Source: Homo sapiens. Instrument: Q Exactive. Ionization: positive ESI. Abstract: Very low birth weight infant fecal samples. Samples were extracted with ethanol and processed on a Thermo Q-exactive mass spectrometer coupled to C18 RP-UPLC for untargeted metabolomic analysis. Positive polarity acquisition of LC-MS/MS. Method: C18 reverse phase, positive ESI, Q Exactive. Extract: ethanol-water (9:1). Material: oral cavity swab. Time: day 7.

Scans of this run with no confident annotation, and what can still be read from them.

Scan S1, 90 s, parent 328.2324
89.060/100% C4H9O2+, 90.063/4%, 133.086/77% C6H13O3+, 134.089/4%, 177.112/24% C8H17O4+, 195.123/5% C8H19O5+, 239.150/4%, 283.175/97% C12H27O7+ (C2H7N lost), 284.178/15%, 328.234/5% C14H34NO7+ precursor
Call: [M+NH4]+ of C14H30O7; best candidate, uncertain: CCOCCOCCOCCOCCOCCOCCO. Likely class: Organooxygen compounds.
Ranked candidates for C14H30O7 [M+NH4]+: CCOCCOCCOCCOCCOCCOCCO 0.63; none of these 0.37

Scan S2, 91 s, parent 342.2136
89.060/16% C4H9O2+, 99.044/11% C5H7O2+, 103.039/28% C4H7O3+, 105.034/64% C7H5O+, 127.039/13% C6H7O3+, 133.086/10% C6H13O3+, 140.068/30%, 163.075/100% C10H11O2+, 181.050/98% C9H9O4+, 297.154/18% C12H25O8+ (C2H7N lost)
Call: Likely formula C14H28O8 ([M+NH4]+, ion C14H32NO8+). A better scan would help confirm this.

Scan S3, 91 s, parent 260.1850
95.049/45% C6H7O+, 97.065/32% C6H9O+, 99.044/38% C5H7O2+, 109.065/33% C7H9O+, 123.080/60%, 125.060/35% C7H9O2+, 129.055/62% C6H9O3+, 139.075/100% C8H11O2+, 143.107/36% C8H15O2+, 167.070/76%
Call: Likely formula C13H22O4 ([M+NH4]+, ion C13H26NO4+). A better scan would help confirm this.

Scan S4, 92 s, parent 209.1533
71.049/34% C4H7O+, 99.044/46% C5H7O2+, 109.065/42% C7H9O+, 123.080/67%, 125.060/31% C7H9O2+ (C6H12 lost), 133.101/34% C10H13+ (C3H8O2 lost), 141.055/46%, 149.060/37%, 151.112/54% C10H15O+ (C3H6O lost), 169.050/100%
Call: Likely formula C13H20O2 ([M+H]+, ion C13H21O2+).

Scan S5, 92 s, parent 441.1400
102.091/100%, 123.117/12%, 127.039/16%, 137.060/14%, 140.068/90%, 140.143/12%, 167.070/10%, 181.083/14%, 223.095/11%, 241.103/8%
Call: By mass alone: 140.143 C9H18N+, 123.117 C9H15+.

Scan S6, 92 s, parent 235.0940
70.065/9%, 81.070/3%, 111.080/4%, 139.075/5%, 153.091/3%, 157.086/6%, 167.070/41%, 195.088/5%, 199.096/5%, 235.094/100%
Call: By mass alone: 81.070 C6H9+, 70.065 C4H8N+.

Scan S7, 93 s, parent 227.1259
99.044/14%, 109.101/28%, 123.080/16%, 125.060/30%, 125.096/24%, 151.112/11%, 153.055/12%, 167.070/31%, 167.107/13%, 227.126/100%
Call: By mass alone: 109.101 C8H13+.

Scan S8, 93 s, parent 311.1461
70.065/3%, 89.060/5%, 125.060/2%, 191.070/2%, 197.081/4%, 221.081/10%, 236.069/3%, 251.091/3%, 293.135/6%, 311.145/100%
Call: Precursor loses H2O to 293.135. By mass alone: 125.060 C7H9O2+, 89.060 C4H9O2+, 70.065 C4H8N+.

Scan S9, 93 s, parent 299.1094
55.018/3% C3H3O+, 81.034/3% C5H5O+, 89.060/3% C4H9O2+, 170.057/3% C8H10O4+•, 185.081/3% C9H13O4+, 197.081/4% C10H13O4+, 251.125/4%, 263.091/4%, 281.135/11%, 299.110/100% C12H20NaO7+ precursor
Call: Ion formula probably C12H20NaO7+. This spectrum alone may not be enough to confirm it.
Ranked candidates for C12H20O7 [M+Na]+: Triethyl citrate, CCOC(=O)CC(O)(CC(=O)OCC)C(=O)OCC 0.44; none of these 0.56

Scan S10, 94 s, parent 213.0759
107.049/50% C7H7O+, 128.986/13%, 135.044/19% C8H7O2+ (C2H6O3 lost), 135.080/21% C9H11O+ (CH2O4 lost), 140.047/75% C7H8O3+•, 153.091/16%, 155.070/100% C8H11O3+ (C2H2O2 lost), 163.039/76% C9H7O3+ (CH6O2 lost), 167.070/32% C9H11O3+ (CH2O2 lost), 185.081/16% C9H13O4+ (CO lost)
Call: [M+H]+ of C10H12O5; best candidate, uncertain: Danielone, COc1cc(C(=O)CO)cc(OC)c1O.
Ranked candidates for C10H12O5 [M+H]+: Danielone, COc1cc(C(=O)CO)cc(OC)c1O 0.64; none of these 0.36

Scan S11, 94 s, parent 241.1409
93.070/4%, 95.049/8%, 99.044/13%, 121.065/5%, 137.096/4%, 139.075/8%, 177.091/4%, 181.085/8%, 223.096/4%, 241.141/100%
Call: Unknown.

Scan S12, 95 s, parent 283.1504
89.060/2% C4H9O2+, 95.049/1% C6H7O+, 99.044/2% C5H7O2+, 109.065/1% C7H9O+, 123.080/1%, 125.060/1% C7H9O2+, 247.133/1%, 265.105/1%, 265.141/4% C13H22NaO4+ (H2O lost), 283.151/100% C13H24NaO5+ precursor
Call: Likely formula C13H24O5 ([M+Na]+, ion C13H24NaO5+). A better scan would help confirm this.

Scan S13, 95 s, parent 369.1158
71.049/11% C4H7O+, 113.060/4%, 127.075/17% C7H11O2+, 131.070/9% C6H11O3+, 137.060/6% C8H9O2+, 145.086/100% C7H13O3+, 167.070/5% C9H11O3+, 191.091/8% C8H15O5+, 335.134/3%, 369.115/52% C15H22NaO9+ precursor
Call: Likely formula C15H22O9 ([M+Na]+, ion C15H22NaO9+). A better scan would help confirm this.

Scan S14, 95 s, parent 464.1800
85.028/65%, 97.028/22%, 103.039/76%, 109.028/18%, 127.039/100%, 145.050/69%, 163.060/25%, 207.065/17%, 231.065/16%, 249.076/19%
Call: Tentative formulas, best first: C25H26N3O6+ (92% of fragment height). By mass alone: 103.039 C4H7O3+, 85.028 C4H5O2+.

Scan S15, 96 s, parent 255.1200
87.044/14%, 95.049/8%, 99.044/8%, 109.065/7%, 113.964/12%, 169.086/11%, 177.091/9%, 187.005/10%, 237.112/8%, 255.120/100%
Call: By mass alone: 87.044 C4H7O2+.

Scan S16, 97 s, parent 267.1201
99.044/11% C5H7O2+, 105.033/10% C7H5O+, 125.060/10% C7H9O2+, 153.055/8% C8H9O3+, 185.081/15% C9H13O4+ (C3H7NaO lost), 191.107/8% C12H15O2+ (H5NaO3 lost), 209.117/32% C12H17O3+ (H3NaO2 lost), 249.111/7% C12H18NaO4+ (H2O lost), 249.148/14%, 267.120/100% C12H20NaO5+ precursor
Call: Likely formula C12H20O5 ([M+Na]+, ion C12H20NaO5+). A better scan would help confirm this.

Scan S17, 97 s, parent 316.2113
62.060/6% C2H8NO+, 81.070/5% C6H9+, 102.091/100% C5H12NO+, 103.095/5%, 115.039/5% C5H7O3+, 123.117/21% C9H15+, 194.057/10%, 197.081/6%, 209.081/7%, 316.212/38% C16H30NO5+ precursor
Call: Likely formula C16H29NO5 ([M+H]+, ion C16H30NO5+). A better scan would help confirm this.
Ranked candidates for C16H29NO5 [M+H]+: COC(=O)CCC(=O)OCCN1C(C)(C)CC(O)CC1(C)C 0.40; C=C(CC(=O)OC)OOCCN1C(C)(C)CC(O)CC1(C)C 0.04; none of these 0.56

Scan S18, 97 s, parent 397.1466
167.070/22% C9H11O3+, 185.042/5% C6H10NaO5+, 219.063/1% C10H12NaO4+, 234.086/13% C11H15NaO4+•, 235.094/16% C11H16NaO4+, 236.097/2%, 313.105/1%, 345.134/2%, 367.135/1% C16H24NaO8+ (CH2O lost), 397.147/100% C17H26NaO9+ precursor
Call: Tentatively Dihydrosyringin, COc1cc(CCCO)cc(OC)c1OC1OC(CO)C(O)C(O)C1O or a related isomer (C17H26O9, [M+Na]+).
Ranked candidates for C17H26O9 [M+Na]+: Dihydrosyringin, COc1cc(CCCO)cc(OC)c1OC1OC(CO)C(O)C(O)C1O 0.41; none of these 0.59

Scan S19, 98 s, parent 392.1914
85.028/5% C4H5O2+, 107.049/11% C7H7O+, 135.080/7% C9H11O+, 163.075/36% C10H11O2+, 167.070/68% C9H11O3+, 168.074/7%, 195.102/36% C11H15O3+, 196.105/5%, 213.112/100% C11H17O4+, 214.116/13%
Call: Tentatively Dihydrosyringin, COc1cc(CCCO)cc(OC)c1OC1OC(CO)C(O)C(O)C1O or a related isomer (C17H26O9, [M+NH4]+). Likely class: Organooxygen compounds.
Ranked candidates for C17H26O9 [M+NH4]+: Dihydrosyringin, COc1cc(CCCO)cc(OC)c1OC1OC(CO)C(O)C(O)C1O 0.62; none of these 0.38

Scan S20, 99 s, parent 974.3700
115.039/9% C5H7O3+, 133.050/7% C5H9O4+, 153.055/8% C8H9O3+, 185.081/100% C9H13O4+, 186.084/7%, 194.057/6%, 197.081/6% C10H13O4+, 209.081/22% C11H13O4+, 227.091/14% C11H15O5+, 281.102/15% C14H17O6+
Call: Ion formula probably C40H64NO26+.

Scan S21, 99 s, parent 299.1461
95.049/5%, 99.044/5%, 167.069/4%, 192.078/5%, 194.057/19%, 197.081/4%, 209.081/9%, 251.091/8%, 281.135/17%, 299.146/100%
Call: Ion formula probably C13H24NaO6+. A better scan would help confirm this.

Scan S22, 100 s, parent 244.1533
81.070/60% C6H9+, 95.049/100% C6H7O+, 99.044/29% C5H7O2+, 101.060/47% C5H9O2+, 109.065/38% C7H9O+, 123.080/38%, 149.096/44% C10H13O+ (C2H9NO3 lost), 153.091/48% C9H13O2+ (C3H9NO2 lost), 167.107/81% C10H15O2+ (C2H7NO2 lost), 209.117/66% C12H17O3+ (H2O + NH3 lost)
Call: Likely formula C12H18O4 ([M+NH4]+, ion C12H22NO4+).

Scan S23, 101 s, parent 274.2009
58.066/100% C3H8N+, 59.069/27%, 95.049/31% C6H7O+, 99.044/42% C5H7O2+, 109.065/28% C7H9O+, 135.080/31% C9H11O+, 153.091/35%, 193.052/28%, 211.133/32% C12H19O3+ (C2H9NO lost), 274.198/46% C14H28NO4+ precursor
Call: Ion formula probably C14H28NO4+.

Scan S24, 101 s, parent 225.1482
95.049/75% C6H7O+, 99.044/36% C5H7O2+, 109.065/20% C7H9O+, 119.086/20% C9H11+, 121.101/22%, 123.080/32%, 149.096/33% C10H13O+ (C3H8O2 lost), 153.091/16% C9H13O2+ (C4H8O lost), 166.086/100%, 207.138/35% C13H19O2+ (H2O lost)
Call: Likely formula C13H20O3 ([M+H]+, ion C13H21O3+).

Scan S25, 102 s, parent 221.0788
87.044/8% C4H7O2+, 133.101/7%, 135.080/7% C9H11O+ (CH3NaO3 lost), 136.112/13%, 150.055/10%, 161.096/11%, 175.075/21%, 175.112/9%, 203.106/11%, 221.078/100% C10H14NaO4+ precursor
Call: Likely formula C10H14O4 ([M+Na]+, ion C10H14NaO4+). A better scan would help confirm this.

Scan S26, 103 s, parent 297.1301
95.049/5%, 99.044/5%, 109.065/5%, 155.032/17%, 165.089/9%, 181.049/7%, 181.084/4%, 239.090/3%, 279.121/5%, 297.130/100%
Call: Precursor loses H2O to 279.121, C5H8O4 to 165.089. By mass alone: 109.065 C7H9O+, 95.049 C6H7O+.

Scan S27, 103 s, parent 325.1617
99.044/2% C5H7O2+, 109.065/2% C7H9O+, 123.080/3%, 151.075/4% C9H11O2+, 170.058/2% C8H10O4+•, 179.070/3%, 271.117/7%, 307.151/12% C15H24NaO5+ (H2O lost), 308.154/2%, 325.162/100% C15H26NaO6+ precursor
Call: Likely formula C15H26O6 ([M+Na]+, ion C15H26NaO6+).

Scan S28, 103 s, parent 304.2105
95.049/65% C6H7O+, 99.044/83% C5H7O2+, 137.060/92% C8H9O2+, 139.039/64% C7H7O3+, 151.039/49% C8H7O3+, 165.091/50% C10H13O2+, 223.132/56% C13H19O3+ (C2H11NO2 lost), 251.127/100%, 269.138/50%, 275.115/45%
Call: Ion formula probably C15H30NO5+. Another ion of the same compound would help confirm this.

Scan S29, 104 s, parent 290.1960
99.044/60% C5H7O2+, 123.044/42% C7H7O2+, 123.080/42%, 125.060/43% C7H9O2+, 139.039/66% C7H7O3+, 183.102/100%, 209.118/50% C12H17O3+ (C2H11NO2 lost), 237.112/75%, 255.122/59%, 290.197/68% C14H28NO5+ precursor
Call: Ion formula probably C14H28NO5+. A better scan would help confirm this.

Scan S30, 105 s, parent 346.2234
99.044/32% C5H7O2+, 104.107/20%, 121.101/37%, 137.060/46% C8H9O2+, 183.102/24% C10H15O3+, 211.075/17%, 247.133/26% C15H19O3+ (C2H13NO3 lost), 265.143/100% C15H21O4+ (C2H11NO2 lost), 266.147/20%, 283.154/62% C15H23O5+ (C2H9NO lost)
Call: Ion formula probably C17H32NO6+.

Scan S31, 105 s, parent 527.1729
140.068/100%, 220.071/14% C10H13NaO4+•, 267.121/45% C12H20NaO5+, 268.124/9%, 269.136/9% C12H22NaO5+, 281.136/12% C13H22NaO5+, 283.115/17% C12H20NaO6+, 283.151/49% C13H24NaO5+, 329.084/13% C12H18NaO9+, 527.174/84% C22H32NaO13+ precursor
Call: Ion formula probably C22H32NaO13+.

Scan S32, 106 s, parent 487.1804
85.029/59% C4H5O2+, 103.039/40% C4H7O3+, 127.039/83% C6H7O3+, 140.068/41%, 145.050/43% C6H9O4+, 181.086/55% C10H13O3+, 209.081/100% C11H13O4+, 247.097/32% C14H15O4+, 289.106/40% C16H17O5+, 307.117/29% C16H19O6+
Call: Likely formula C22H30O12 ([M+H]+, ion C22H31O12+).

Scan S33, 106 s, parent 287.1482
107.049/32% C7H7O+, 135.080/15% C9H11O+, 163.076/51%, 164.079/6%, 167.070/100% C9H11O3+, 168.074/11%, 193.086/5% C11H13O3+ (C3H10O3 lost), 195.102/38% C11H15O3+ (C3H8O3 lost), 211.097/6% C11H15O4+ (C3H8O2 lost), 213.112/33% C11H17O4+ (C3H6O2 lost)
Call: Likely formula C14H22O6 ([M+H]+, ion C14H23O6+).
Ranked candidates for C14H22O6 [M+H]+: COc1cc(CCCO)cc(OC)c1OC(CO)CO 0.14; none of these 0.86

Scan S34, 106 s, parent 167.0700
79.054/8% C6H7+ (C3H4O3 lost), 81.070/12% C6H9+ (C3H2O3 lost), 84.960/10%, 107.086/20%, 109.065/100% C7H9O+ (C2H2O2 lost), 110.068/9%, 121.101/8%, 125.096/13%, 149.096/16%, 167.070/30% C9H11O3+ precursor
Call: Likely formula C9H10O3 ([M+H]+, ion C9H11O3+).
